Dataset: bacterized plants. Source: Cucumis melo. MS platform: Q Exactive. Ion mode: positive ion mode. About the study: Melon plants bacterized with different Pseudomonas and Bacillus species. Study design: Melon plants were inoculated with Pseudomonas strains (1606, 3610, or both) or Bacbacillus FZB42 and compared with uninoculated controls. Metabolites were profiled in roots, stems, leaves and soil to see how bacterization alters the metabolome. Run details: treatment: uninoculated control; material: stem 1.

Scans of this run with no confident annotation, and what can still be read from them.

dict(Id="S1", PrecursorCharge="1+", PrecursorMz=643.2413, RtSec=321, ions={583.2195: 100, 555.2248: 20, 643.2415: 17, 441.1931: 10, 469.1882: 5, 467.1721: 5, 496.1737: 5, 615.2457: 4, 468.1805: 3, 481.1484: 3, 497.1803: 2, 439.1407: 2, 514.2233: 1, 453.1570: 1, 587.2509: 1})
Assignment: C34H35N4O9+; most likely C34H34N4O9 as [M+H]+. No structure assigned.
Fragment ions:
- 441.1931 = C26H25N4O3+
- 469.1882 = C27H25N4O4+
- 555.2248 = C31H31N4O6+ (loss of C3H4O3)
- 583.2195 = C32H31N4O7+ (loss of C2H4O2)
- 615.2457 = C33H35N4O8+ (loss of CO)
- 643.2415 = C34H35N4O9+ precursor

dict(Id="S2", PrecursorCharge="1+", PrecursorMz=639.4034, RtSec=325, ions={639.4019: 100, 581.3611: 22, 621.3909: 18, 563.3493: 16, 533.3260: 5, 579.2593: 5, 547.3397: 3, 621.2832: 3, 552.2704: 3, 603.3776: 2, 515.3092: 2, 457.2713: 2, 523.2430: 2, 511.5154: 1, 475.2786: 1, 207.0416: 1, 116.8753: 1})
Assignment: C40H56NaO5+; most likely C40H56O5 as [M+Na]+. No structure assigned. Another ion of the same compound would help confirm this.
Fragment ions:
- 207.0416 = C12H8NaO2+
- 457.2713 = C29H38NaO3+
- 547.3397 = C33H48NaO5+ (loss of C7H8)
- 563.3493 = C37H48NaO3+ (loss of C3H8O2)
- 621.3909 = C40H54NaO4+ (loss of H2O)
- 639.4019 = C40H56NaO5+ precursor

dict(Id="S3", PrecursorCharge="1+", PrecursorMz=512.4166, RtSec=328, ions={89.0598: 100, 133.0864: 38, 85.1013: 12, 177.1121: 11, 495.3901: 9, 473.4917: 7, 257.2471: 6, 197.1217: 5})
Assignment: [M+NH4]+ of C26H54O8; a weak lead is Dodecylheptaglycol, CCCCCCCCCCCCOCCOCCOCCOCCOCCOCCOCCO or something close to it. Likely class: Organooxygen compounds.
Fragment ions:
- 85.1013 = C6H13+
- 89.0598 = C4H9O2+
- 133.0864 = C6H13O3+
- 177.1121 = C8H17O4+
- 257.2471 = C16H33O2+
- 495.3901 = C26H55O8+ (loss of NH3)
Ranked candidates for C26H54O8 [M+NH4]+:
- Dodecylheptaglycol, CCCCCCCCCCCCOCCOCCOCCOCCOCCOCCOCCO, p=0.69
- none of these, p=0.31

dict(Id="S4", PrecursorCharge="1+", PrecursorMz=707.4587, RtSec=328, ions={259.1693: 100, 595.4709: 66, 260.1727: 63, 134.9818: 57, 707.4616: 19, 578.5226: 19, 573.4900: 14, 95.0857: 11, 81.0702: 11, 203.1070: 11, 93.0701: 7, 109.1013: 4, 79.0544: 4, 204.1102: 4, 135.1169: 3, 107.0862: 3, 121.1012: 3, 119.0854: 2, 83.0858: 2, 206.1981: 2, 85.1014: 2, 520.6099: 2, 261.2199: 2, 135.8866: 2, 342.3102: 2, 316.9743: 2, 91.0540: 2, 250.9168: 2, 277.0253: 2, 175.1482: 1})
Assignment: Low-mass fragments fit 95.0857 C7H11+, 93.0701 C7H9+, 81.0702 C6H9+.

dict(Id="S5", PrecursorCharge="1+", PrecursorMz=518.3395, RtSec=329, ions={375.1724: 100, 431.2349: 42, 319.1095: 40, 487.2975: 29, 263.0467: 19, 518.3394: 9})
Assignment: Losses from the precursor: CH5N to 487.2975. Formula candidates: C30H49NO4P+ 0.40.

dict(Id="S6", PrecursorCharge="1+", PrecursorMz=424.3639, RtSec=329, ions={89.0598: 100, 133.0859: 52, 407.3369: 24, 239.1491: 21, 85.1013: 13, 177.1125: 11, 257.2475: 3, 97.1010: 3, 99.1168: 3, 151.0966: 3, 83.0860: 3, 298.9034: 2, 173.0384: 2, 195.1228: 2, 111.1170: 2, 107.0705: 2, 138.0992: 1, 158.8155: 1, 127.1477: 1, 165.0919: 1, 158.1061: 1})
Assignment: [M+NH4]+ of C22H46O6; probably Laureth-5, CCCCCCCCCCCCOCCOCCOCCOCCOCCO or a near isomer. Likely class: Organooxygen compounds.
Fragment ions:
- 85.1013 = C6H13+
- 239.1491 = C10H23O6+
- 407.3369 = C22H47O6+ (loss of NH3)
Ranked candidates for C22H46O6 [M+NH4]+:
- Laureth-5, CCCCCCCCCCCCOCCOCCOCCOCCOCCO, p=0.82
- none of these, p=0.18

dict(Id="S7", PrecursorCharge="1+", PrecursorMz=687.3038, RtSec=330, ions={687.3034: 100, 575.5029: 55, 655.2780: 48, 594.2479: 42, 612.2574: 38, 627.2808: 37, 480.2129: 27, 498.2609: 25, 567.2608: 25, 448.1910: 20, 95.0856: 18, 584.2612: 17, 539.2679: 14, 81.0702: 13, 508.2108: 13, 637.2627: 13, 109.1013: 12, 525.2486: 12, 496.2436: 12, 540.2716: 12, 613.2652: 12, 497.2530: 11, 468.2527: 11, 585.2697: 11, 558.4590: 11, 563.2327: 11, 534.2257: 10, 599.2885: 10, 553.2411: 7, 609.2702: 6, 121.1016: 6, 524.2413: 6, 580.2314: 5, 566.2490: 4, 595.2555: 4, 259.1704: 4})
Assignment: Tentative composition C37H43N4O9+.
Fragment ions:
- 81.0702 = C6H9+
- 95.0856 = C7H11+
- 109.1013 = C8H13+
- 121.1016 = C9H13+
- 259.1704 = C17H23O2+
- 448.1910 = C30H26NO3+
- 468.2527 = C31H34NO3+
- 480.2129 = C26H30N3O6+
- 496.2436 = C27H34N3O6+
- 498.2609 = C27H36N3O6+
- 539.2679 = C34H37NO5+•
- 540.2716 = C29H38N3O7+
- 553.2411 = C29H35N3O8+•
- 563.2327 = C35H33NO6+•
- 566.2490 = C30H36N3O8+
- 584.2612 = C30H38N3O9+
- 585.2697 = C33H37N4O6+
- 594.2479 = C36H36NO7+ (loss of CH7N3O2)
- 595.2555 = C34H35N4O6+ (loss of C3H8O3)
- 609.2702 = C35H37N4O6+ (loss of C2H6O3)
- 613.2652 = C34H37N4O7+ (loss of C3H6O2)
- 627.2808 = C35H39N4O7+ (loss of C2H4O2)
- 655.2780 = C36H39N4O8+ (loss of CH4O)
- 687.3034 = C37H43N4O9+ precursor

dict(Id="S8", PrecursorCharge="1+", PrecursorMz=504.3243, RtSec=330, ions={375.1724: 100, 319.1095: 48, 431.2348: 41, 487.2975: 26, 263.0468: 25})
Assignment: Tentatively CC(C)(C)c1cc2c(c(C(C)(C)C)c1)OP(=O)(O)Oc1c(cc(C(C)(C)C)cc1C(C)(C)C)C2 (C29H43O4P, [M+NH4]+).
Fragment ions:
- 263.0468 = C13H12O4P+
- 319.1095 = C17H20O4P+
- 375.1724 = C21H28O4P+
- 431.2348 = C25H36O4P+ (loss of C4H11N)
- 487.2975 = C29H44O4P+ (loss of NH3)
Ranked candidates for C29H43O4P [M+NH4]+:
- CC(C)(C)c1cc2c(c(C(C)(C)C)c1)OP(=O)(O)Oc1c(cc(C(C)(C)C)cc1C(C)(C)C)C2, p=0.63
- none of these, p=0.37
